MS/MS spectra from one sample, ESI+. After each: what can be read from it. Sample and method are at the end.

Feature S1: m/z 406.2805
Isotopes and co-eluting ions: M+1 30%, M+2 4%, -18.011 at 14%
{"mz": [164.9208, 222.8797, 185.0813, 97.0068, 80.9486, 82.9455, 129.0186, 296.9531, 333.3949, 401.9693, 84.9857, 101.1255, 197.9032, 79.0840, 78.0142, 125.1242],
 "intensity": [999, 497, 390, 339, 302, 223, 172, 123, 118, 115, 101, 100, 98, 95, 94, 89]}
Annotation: Ion formula probably C20H40NO7+. Much of the strong signal is not assigned to this ion. tR 93 s. Collision energy 27.5.

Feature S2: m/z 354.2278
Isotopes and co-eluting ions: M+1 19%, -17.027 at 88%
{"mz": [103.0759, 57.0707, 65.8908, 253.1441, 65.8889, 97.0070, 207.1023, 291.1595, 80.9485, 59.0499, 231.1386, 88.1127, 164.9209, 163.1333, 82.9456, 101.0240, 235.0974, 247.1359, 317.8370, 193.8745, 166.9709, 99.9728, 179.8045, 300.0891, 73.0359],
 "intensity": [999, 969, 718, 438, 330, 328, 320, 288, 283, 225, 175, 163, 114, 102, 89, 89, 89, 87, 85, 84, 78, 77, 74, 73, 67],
 "annotation": ["C5H11O2+", "C4H9+", "", "C14H21O4+", "", "", "C12H15O3+", "C17H23O4+ loss of C2H9NO", "", "C3H7O+", "", "", "", "C8H19O3+", "", "C4H5O3+", "", "", "", "", "", "", "", "", ""]}
Annotation: Ion formula probably C19H32NO5+. Estimated probability 0.82. tR 93 s. Collision energy 27.5.

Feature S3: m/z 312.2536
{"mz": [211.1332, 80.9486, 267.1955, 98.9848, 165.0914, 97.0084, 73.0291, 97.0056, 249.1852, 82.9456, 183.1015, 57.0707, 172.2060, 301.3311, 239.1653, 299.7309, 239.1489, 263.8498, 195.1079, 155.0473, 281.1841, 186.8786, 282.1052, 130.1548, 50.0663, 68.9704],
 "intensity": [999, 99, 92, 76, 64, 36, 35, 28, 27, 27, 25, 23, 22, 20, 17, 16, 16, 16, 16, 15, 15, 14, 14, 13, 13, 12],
 "annotation": ["C12H19O3+", "", "", "", "C10H13O2+", "", "", "", "", "", "", "", "", "", "", "", "", "", "", "", "", "", "", "", "", ""]}
Annotation: Likely formula C18H30O3 ([M+NH4]+, ion C18H34NO3+). Estimated probability 0.72. The spectrum may be mixed. tR 92 s. Collision energy 27.5.

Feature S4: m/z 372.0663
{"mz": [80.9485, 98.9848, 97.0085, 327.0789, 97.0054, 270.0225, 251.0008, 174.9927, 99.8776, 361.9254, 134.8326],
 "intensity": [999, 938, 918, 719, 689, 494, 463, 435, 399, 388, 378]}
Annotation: Reads as inorganic or metal-containing ion. A better scan would help confirm this. Estimated probability 0.78. The spectrum may be mixed. tR 94 s. Collision energy 27.5.

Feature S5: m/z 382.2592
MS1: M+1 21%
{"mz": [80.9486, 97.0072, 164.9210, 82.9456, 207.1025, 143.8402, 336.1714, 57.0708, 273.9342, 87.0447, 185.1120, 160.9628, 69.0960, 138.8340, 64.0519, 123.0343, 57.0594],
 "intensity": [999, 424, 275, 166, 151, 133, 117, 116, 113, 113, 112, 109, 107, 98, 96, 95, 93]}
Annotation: Ion formula probably C21H36NO5+. A better scan would help confirm this. Much of the strong signal is not assigned to this ion. tR 92 s. Collision energy 27.5.

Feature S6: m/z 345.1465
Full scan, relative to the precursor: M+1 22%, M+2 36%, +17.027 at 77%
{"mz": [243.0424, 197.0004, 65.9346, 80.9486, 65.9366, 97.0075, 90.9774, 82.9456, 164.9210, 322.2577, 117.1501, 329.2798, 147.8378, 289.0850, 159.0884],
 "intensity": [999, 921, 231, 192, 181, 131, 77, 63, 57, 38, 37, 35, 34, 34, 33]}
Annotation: Ion formula C18H26KO4+; adduct and structure open. This ion alone may not settle the call. Much of the strong signal is not assigned to this ion. tR 93 s. Collision energy 27.5.

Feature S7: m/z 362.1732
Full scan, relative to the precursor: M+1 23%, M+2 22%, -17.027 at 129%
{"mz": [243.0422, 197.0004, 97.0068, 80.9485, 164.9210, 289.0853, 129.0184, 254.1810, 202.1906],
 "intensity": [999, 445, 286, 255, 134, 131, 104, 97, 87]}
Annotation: Ion formula probably C18H29KNO4+. This ion alone may not settle the call. Much of the strong signal is not assigned to this ion. tR 94 s. Collision energy 27.5.

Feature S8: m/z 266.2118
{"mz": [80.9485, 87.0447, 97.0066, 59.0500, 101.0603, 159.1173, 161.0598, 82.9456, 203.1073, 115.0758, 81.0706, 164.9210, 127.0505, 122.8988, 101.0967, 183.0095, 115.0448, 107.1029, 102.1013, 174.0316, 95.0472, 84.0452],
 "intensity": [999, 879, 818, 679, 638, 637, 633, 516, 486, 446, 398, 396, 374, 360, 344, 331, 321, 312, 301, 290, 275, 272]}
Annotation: Ion formula probably C16H28NO2+. Much of the strong signal is not assigned to this ion. The spectrum may be mixed. tR 91 s. Collision energy 27.5.

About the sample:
Species: Homo sapiens
Instrument: Thermo Q Exactive Orbitrap
Preparation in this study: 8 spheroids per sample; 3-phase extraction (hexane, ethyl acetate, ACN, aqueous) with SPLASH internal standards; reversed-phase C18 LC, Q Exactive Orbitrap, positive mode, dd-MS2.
Run details: extract: hexane phase; method: hexane phase; reversed phase C18; positive mode; time: day 19; strain: TERT-hWA; treatment: adipogenic differentiation cocktail; material: Adipocyte spheroids
Study: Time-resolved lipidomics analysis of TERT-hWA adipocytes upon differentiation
